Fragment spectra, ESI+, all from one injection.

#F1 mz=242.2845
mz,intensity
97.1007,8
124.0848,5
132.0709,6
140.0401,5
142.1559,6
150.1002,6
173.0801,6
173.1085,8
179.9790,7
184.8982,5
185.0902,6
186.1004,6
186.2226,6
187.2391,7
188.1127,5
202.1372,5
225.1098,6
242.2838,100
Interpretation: Best ion formula, uncertain: C16H36N+. Retention 593 s.

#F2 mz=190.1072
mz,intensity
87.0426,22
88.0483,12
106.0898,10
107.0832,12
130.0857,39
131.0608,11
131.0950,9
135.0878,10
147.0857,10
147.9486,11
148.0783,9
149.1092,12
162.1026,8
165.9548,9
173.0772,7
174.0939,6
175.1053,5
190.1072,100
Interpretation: Best ion formula, uncertain: C8H16NO4+. Retention 581 s.

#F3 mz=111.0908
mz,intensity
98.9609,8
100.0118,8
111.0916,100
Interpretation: Best ion formula, uncertain: C6H11N2+. A better scan would help confirm this. Retention 583 s.

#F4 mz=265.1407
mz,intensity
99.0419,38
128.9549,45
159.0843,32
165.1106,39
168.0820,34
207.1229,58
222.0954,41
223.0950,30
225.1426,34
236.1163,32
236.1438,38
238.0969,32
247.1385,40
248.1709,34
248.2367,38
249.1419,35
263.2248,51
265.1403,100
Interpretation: Neutral losses: C3H6 to 223.0950. Retention 595 s.

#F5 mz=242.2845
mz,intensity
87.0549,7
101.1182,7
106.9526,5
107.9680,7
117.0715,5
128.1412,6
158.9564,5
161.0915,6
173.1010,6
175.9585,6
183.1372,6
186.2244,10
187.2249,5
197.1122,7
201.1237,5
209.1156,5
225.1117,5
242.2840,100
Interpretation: Best ion formula, uncertain: C16H36N+. Retention 594 s.

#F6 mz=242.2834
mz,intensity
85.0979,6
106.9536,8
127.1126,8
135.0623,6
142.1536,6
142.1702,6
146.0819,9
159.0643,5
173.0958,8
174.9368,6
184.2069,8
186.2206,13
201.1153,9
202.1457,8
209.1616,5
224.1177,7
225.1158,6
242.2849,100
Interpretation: Best ion formula, uncertain: C16H36N+. Retention 591 s.

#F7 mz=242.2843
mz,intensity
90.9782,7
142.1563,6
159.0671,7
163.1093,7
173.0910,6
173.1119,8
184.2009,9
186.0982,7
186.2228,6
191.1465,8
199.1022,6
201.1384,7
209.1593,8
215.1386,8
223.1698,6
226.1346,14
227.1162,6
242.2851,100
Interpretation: Best ion formula, uncertain: C16H36N+. Retention 587 s.

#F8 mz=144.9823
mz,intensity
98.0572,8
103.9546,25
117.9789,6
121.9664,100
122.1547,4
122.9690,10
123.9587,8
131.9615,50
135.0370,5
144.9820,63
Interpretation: Reads as inorganic or metal-containing ion. (p = 0.80). Retention 583 s.

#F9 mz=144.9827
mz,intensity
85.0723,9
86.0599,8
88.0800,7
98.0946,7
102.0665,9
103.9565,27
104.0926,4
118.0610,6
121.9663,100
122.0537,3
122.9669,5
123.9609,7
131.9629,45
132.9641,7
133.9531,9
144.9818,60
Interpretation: Reads as inorganic or metal-containing ion. (p = 0.80). Retention 584 s.

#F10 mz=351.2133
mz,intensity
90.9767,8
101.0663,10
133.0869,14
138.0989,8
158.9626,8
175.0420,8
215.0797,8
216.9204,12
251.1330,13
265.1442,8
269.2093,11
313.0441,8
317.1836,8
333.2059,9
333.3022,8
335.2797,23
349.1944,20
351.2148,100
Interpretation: Unknown. Retention 595 s.

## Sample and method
Source: Homo sapiens
MS platform: maXis
Material: house wall surface swab
Data set: Amazon urbanization skin and environmental samples
